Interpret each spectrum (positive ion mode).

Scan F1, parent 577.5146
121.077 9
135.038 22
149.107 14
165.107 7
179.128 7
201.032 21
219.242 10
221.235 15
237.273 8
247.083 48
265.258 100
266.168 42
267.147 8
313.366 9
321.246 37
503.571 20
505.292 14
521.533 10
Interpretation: Best ion formula, uncertain: C37H69O4+. A better scan would help confirm this. RT = 55.5 min

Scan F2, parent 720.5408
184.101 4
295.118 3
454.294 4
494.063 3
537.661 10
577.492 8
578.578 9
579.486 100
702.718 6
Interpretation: Best ion formula, uncertain: C39H77NO8P+. What was isolated is the M+2 isotope of that ion. Confidence 0.52. RT = 55.5 min

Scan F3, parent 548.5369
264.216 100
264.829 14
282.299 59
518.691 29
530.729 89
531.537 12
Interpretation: The ion is C36H70NO2+. A better scan would help confirm this. Some main peaks are unassigned, so the spectrum may be mixed. RT = 55.6 min

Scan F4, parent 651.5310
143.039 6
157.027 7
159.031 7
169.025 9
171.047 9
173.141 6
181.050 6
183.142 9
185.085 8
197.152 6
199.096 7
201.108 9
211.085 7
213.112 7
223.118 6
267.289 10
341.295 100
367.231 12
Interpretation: The ion is C43H71O4+. A better scan would help confirm this. Some main peaks are unassigned, so the spectrum may be mixed. RT = 55.6 min

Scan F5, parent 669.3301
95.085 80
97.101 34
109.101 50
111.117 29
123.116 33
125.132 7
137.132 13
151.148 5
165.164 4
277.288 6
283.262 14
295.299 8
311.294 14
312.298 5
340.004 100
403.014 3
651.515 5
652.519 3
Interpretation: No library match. No formula scored well. Fragments with one fitting formula: 151.148 C11H19+, 137.132 C10H17+, 125.132 C9H17+, 123.116 C9H15+, 111.117 C8H15+, 109.101 C8H13+, 97.101 C7H13+, 95.085 C7H11+. RT = 56.0 min

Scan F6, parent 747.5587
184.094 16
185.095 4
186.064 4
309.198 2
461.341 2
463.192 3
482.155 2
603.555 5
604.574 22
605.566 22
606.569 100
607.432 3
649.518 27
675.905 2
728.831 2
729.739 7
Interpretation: Tentatively the lipid PC 32:2 (C40H76NO8P, [M+NH4]+). A better scan would help confirm this. Confidence 0.65. RT = 56.1 min.
Peak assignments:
- 649.518 C39H72NO4P+•

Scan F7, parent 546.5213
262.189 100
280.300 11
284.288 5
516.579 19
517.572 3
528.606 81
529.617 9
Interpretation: Best ion formula, uncertain: C36H68NO2+. A better scan would help confirm this. Some main peaks are unassigned, so the spectrum may be mixed. RT = 56.2 min

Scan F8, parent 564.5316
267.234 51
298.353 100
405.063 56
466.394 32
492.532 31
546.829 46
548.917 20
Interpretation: Best ion formula, uncertain: C36H70NO3+. A better scan would help confirm this. RT = 56.2 min

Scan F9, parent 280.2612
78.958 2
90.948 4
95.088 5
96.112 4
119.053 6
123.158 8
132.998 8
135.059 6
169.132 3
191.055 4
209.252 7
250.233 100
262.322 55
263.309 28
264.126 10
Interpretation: The ion is C18H34NO+. A better scan would help confirm this. Some main peaks are unassigned, so the spectrum may be mixed. RT = 56.4 min

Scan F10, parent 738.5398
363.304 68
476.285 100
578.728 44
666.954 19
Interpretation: The ion is C42H77NO7P+. A better scan would help confirm this. RT = 56.6 min

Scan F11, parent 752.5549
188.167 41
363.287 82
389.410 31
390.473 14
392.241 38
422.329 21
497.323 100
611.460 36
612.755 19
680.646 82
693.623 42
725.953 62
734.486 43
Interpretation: Best ion formula, uncertain: C43H79NO7P+. RT = 56.6 min

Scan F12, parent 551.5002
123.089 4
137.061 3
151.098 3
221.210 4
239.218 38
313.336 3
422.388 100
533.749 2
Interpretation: Best ion formula, uncertain: C35H67O4+. A better scan would help confirm this. RT = 56.6 min

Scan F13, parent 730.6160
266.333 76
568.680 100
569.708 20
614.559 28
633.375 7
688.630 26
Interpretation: The ion is C42H84NO8+. A better scan would help confirm this. Some main peaks are unassigned, so the spectrum may be mixed. RT = 56.7 min

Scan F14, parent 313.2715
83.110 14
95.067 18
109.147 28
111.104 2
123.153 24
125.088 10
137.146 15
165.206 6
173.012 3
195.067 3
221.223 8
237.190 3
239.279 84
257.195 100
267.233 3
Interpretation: The ion is C19H37O3+. A better scan would help confirm this. Some main peaks are unassigned, so the spectrum may be mixed. RT = 56.7 min

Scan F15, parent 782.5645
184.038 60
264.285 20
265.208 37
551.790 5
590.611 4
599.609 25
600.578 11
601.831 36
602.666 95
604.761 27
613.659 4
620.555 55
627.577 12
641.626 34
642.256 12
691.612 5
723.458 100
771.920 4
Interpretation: Best ion formula, uncertain: C44H81NO8P+. Some main peaks are unassigned, so the spectrum may be mixed. RT = 56.8 min

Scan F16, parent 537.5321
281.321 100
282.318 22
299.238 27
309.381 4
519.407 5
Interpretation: The ion is C34H69N2O2+. A better scan would help confirm this. RT = 57.1 min

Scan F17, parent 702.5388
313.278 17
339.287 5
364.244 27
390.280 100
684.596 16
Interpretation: The ion is C39H77NO7P+. A better scan would help confirm this. RT = 57.1 min

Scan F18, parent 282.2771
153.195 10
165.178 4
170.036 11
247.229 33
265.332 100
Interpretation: Best ion formula, uncertain: C18H36NO+. Some main peaks are unassigned, so the spectrum may be mixed. RT = 57.3 min

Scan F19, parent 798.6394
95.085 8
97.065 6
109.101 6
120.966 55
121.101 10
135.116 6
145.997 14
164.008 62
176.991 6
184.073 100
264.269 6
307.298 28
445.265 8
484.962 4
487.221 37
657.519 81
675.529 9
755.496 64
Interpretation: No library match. No formula scored well. Fragments with one fitting formula: 135.116 C10H15+, 121.101 C9H13+, 109.101 C8H13+, 97.065 C6H9O+, 95.085 C7H11+. RT = 57.7 min

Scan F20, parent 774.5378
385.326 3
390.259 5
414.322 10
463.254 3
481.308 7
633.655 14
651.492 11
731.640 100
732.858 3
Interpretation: Best ion formula, uncertain: C43H78NNaO7P+. A better scan would help confirm this. Some main peaks are unassigned, so the spectrum may be mixed. RT = 57.8 min

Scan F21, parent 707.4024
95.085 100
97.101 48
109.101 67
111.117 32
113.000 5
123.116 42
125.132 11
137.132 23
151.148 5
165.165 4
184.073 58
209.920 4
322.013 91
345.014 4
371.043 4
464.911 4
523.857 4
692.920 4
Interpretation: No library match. Candidate ion formulas, none certain: C44H55N2O6+ 0.14. Fragments with one fitting formula: 151.148 C11H19+, 137.132 C10H17+, 125.132 C9H17+, 123.116 C9H15+, 111.117 C8H15+, 109.101 C8H13+, 97.101 C7H13+, 95.085 C7H11+. RT = 58.0 min

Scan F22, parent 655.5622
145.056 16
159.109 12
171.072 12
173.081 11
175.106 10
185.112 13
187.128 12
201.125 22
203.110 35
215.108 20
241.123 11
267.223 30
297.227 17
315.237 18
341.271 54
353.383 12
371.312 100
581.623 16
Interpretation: The ion is C43H75O4+. A better scan would help confirm this. RT = 58.0 min

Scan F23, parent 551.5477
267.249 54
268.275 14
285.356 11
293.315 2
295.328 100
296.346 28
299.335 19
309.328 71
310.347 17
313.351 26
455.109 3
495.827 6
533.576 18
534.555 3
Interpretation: The ion is C35H71N2O2+. A better scan would help confirm this. RT = 58.0 min

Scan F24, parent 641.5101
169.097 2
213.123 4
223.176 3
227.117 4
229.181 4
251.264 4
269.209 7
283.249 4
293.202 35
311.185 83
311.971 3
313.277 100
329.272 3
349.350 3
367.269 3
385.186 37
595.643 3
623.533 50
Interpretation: The ion is C41H69O5+. A better scan would help confirm this. Some main peaks are unassigned, so the spectrum may be mixed. RT = 58.1 min

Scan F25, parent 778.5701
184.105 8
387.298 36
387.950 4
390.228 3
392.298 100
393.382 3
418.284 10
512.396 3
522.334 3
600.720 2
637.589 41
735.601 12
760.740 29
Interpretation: Best ion formula, uncertain: C45H81NO7P+. RT = 58.1 min

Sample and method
Source: Mus musculus
Acquired on: LTQ Orbitrap Velos
Study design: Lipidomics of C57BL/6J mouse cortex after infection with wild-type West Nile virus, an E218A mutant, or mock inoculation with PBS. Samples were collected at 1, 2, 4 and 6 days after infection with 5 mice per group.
Run details: method: LC-MS/MS lipidomics, positive mode, C18 150 mm; strain: C57BL/6J; time: 6 days; treatment: mock (PBS); material: brain cortex; extract: MPLEx chloroform/methanol, lipid phase
Project: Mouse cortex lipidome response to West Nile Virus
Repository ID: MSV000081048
